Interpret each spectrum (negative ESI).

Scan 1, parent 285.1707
Major (over 25%): m/z 59.0139 [C2H3O2-], 285.1719 [C15H25O5- precursor]
Moderate (5 to 25%): m/z 234.2011
Interpretation: Composition C15H25O5-; not identified further. This scan alone may not settle the call. (p = 0.90) The spectrum may be mixed. Observed at 0.7 min. Collision energy 30.

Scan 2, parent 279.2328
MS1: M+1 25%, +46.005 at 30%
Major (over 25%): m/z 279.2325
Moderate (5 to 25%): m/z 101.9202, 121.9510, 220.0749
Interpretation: Composition C18H31O2-; not identified further. This scan alone may not settle the call. Observed at 0.6 min. Collision energy 30.

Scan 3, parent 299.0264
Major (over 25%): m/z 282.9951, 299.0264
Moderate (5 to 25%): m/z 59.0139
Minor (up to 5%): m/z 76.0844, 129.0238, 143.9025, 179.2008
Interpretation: Ranked ion formulas (unconfirmed): C9H7N4O8- (score 0.45, explains 57%). The spectrum may be mixed. Observed at 0.6 min. Collision energy 30.

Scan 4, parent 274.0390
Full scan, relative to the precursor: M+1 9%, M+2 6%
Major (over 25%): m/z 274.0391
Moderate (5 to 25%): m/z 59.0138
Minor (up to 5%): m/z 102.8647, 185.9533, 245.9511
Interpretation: Reads as inorganic or metal-containing ion. (p = 0.65). Observed at 0.6 min. Collision energy 30.

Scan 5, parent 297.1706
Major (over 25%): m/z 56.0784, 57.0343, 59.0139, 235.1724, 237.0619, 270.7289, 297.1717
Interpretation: Best ion formula, uncertain: C16H25O5-. The spectrum may be mixed. Observed at 0.7 min. Collision energy 30.

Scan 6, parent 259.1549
Major (over 25%): m/z 59.0139 [C2H3O2-], 87.0089 [C3H3O3-], 259.1546 [C13H23O5- precursor]
Moderate (5 to 25%): m/z 101.0251 [C4H5O3-]
Interpretation: Likely formula C13H24O5 ([M-H]-, ion C13H23O5-). (p = 0.84) The spectrum may be mixed. Observed at 0.7 min. Collision energy 30.

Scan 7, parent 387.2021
Major (over 25%): m/z 59.0139 [C2H3O2-], 105.9011, 207.1155, 344.1782
Interpretation: Best ion formula, uncertain: C19H31O8-. (p = 0.75) The spectrum may be mixed. Observed at 0.7 min. Collision energy 30.

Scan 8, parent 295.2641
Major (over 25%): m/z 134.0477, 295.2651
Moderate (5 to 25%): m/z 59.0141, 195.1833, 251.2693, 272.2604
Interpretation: Best ion formula, uncertain: C19H35O2-. This scan alone may not settle the call. The spectrum may be mixed. Observed at 0.6 min. Collision energy 30.

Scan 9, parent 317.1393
Major (over 25%): m/z 59.0138 [C2H3O2-], 61.9885, 229.1604 [C16H21O- loss of C2O4], 273.1505 [C17H21O3- loss of CO2], 284.9772
Moderate (5 to 25%): m/z 52.0321, 87.0091 [C3H3O3-], 88.9622, 99.0451 [C5H7O2-]
Interpretation: Best ion formula, uncertain: C18H21O5-. (p = 0.85) The spectrum may be mixed. Observed at 0.7 min. Collision energy 30.

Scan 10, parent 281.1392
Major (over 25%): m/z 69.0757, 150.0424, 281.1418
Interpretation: Best ion formula, uncertain: C15H21O5-. This scan alone may not settle the call. The spectrum may be mixed. Observed at 0.7 min. Collision energy 30.

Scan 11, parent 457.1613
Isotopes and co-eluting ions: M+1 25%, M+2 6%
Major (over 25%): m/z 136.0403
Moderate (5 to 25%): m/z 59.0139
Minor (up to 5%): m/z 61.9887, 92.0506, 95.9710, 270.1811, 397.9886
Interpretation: Ranked ion formulas (unconfirmed): C23H25N2O8- (score 0.84, explains 75%). Top candidate: [M-H]- of C23H26N2O8. Under C23H25N2O8-: peaks explained: 136.0403 C7H6NO2-, 92.0506 C6H6N-, 59.0139 C2H3O2-. Observed at 0.6 min. Collision energy 30.

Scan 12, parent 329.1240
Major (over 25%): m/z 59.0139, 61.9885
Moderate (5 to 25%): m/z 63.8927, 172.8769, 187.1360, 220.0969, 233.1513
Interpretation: Best ion formula, uncertain: C15H21O8-. This scan alone may not settle the call. The spectrum may be mixed. Observed at 0.6 min. Collision energy 30.

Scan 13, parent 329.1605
Major (over 25%): m/z 58.0110, 59.0139 [C2H3O2-], 87.0090 [C3H3O3-], 250.7760, 291.7350, 329.1602 [C16H25O7- precursor]
Moderate (5 to 25%): m/z 131.8598
Interpretation: Composition C16H25O7-; not identified further. This scan alone may not settle the call. (p = 0.96) The spectrum may be mixed. Observed at 0.6 min. Collision energy 30.

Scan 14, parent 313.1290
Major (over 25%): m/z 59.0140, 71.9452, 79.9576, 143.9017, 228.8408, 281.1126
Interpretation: Best ion formula, uncertain: C15H21O7-. This scan alone may not settle the call. The spectrum may be mixed. Observed at 0.7 min. Collision energy 30.

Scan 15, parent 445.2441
Major (over 25%): m/z 59.0139 [C2H3O2-], 61.9883, 87.0084 [C3H3O3-], 390.0273, 418.2983, 445.2438 [C22H37O9- precursor]
Interpretation: Best ion formula, uncertain: C22H37O9-. This scan alone may not settle the call. (p = 0.83) The spectrum may be mixed. Observed at 0.6 min. Collision energy 30.

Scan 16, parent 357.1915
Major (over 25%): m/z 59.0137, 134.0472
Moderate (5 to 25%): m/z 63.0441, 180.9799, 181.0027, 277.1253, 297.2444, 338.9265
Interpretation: Best ion formula, uncertain: C18H29O7-. This scan alone may not settle the call. Much of the strong signal is not assigned to this ion. The spectrum may be mixed. Observed at 0.6 min. Collision energy 30.

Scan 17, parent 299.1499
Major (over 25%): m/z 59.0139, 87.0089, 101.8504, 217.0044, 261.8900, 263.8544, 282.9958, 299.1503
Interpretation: Best ion formula, uncertain: C15H23O6-. This ion alone may not settle the call. The spectrum may be mixed. Observed at 0.6 min. Collision energy 30.

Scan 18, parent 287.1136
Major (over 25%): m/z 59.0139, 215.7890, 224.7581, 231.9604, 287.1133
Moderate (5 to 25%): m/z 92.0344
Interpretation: Composition C13H19O7-; not identified further. This scan alone may not settle the call. The spectrum may be mixed. Observed at 0.6 min. Collision energy 30.

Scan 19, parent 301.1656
Major (over 25%): m/z 59.0138 [C2H3O2-], 284.9930
Moderate (5 to 25%): m/z 61.9882, 115.9991, 127.0765 [C7H11O2-], 282.9959
Interpretation: Composition C15H25O6-; not identified further. This scan alone may not settle the call. (p = 0.90) The spectrum may be mixed. Observed at 0.6 min. Collision energy 30.

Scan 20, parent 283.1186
Major (over 25%): m/z 59.0138 [C2H3O2-], 65.9635
Interpretation: Best ion formula, uncertain: C14H19O6-. This scan alone may not settle the call. (p = 0.84) The spectrum may be mixed. Observed at 0.6 min. Collision energy 30.

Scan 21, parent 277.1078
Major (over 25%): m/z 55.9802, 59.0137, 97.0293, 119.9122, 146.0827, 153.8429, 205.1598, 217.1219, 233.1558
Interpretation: Composition C15H17O5-; not identified further. This scan alone may not settle the call. Much of the strong signal is not assigned to this ion. The spectrum may be mixed. Observed at 0.7 min. Collision energy 30.

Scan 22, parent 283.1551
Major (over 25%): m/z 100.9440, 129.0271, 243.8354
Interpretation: Composition C15H23O5-; not identified further. This scan alone may not settle the call. The spectrum may be mixed. Observed at 0.6 min. Collision energy 30.

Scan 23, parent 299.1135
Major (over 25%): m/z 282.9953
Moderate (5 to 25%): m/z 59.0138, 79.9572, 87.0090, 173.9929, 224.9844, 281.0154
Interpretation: Composition C14H19O7-; not identified further. This ion alone may not settle the call. The spectrum may be mixed. Observed at 0.7 min. Collision energy 30.

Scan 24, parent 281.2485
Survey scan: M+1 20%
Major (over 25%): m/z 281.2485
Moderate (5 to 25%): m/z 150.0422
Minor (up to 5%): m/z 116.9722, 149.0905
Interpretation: Best ion formula, uncertain: C18H33O2-. This ion alone may not settle the call. Observed at 0.7 min. Collision energy 30.

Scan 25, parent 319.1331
Major (over 25%): m/z 59.0139 [C2H3O2-], 61.9886, 277.1241
Moderate (5 to 25%): m/z 113.9290, 247.8407
Interpretation: Composition C13H23N2O5S-; not identified further. Class: Carboxylic acids and derivatives. This scan alone may not settle the call. (p = 0.98) The spectrum may be mixed. Observed at 0.7 min. Collision energy 30.

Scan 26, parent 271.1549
Major (over 25%): m/z 59.0139 [C2H3O2-], 221.8488, 271.1565 [C14H23O5- precursor]
Interpretation: Best ion formula, uncertain: C14H23O5-. This scan alone may not settle the call. (p = 0.83) The spectrum may be mixed. Observed at 0.6 min. Collision energy 30.

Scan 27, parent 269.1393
Major (over 25%): m/z 59.0141 [C2H3O2-], 165.1736, 269.1407 [C14H21O5- precursor]
Interpretation: Composition C14H21O5-; not identified further. This scan alone may not settle the call. (p = 0.93) The spectrum may be mixed. Observed at 0.7 min. Collision energy 30.

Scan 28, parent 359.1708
Major (over 25%): m/z 59.0139 [C2H3O2-], 61.9884
Moderate (5 to 25%): m/z 64.9488, 93.9952, 238.9417
Interpretation: Best ion formula, uncertain: C17H27O8-. (p = 0.64) The spectrum may be mixed. Observed at 0.6 min. Collision energy 30.

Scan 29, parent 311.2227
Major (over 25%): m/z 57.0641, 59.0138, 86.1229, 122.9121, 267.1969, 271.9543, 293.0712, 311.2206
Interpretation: Best ion formula, uncertain: C18H31O4-. The spectrum may be mixed. Observed at 0.7 min. Collision energy 30.

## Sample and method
Mass spectrometer: Thermo Orbitrap ID-X Tribrid
Study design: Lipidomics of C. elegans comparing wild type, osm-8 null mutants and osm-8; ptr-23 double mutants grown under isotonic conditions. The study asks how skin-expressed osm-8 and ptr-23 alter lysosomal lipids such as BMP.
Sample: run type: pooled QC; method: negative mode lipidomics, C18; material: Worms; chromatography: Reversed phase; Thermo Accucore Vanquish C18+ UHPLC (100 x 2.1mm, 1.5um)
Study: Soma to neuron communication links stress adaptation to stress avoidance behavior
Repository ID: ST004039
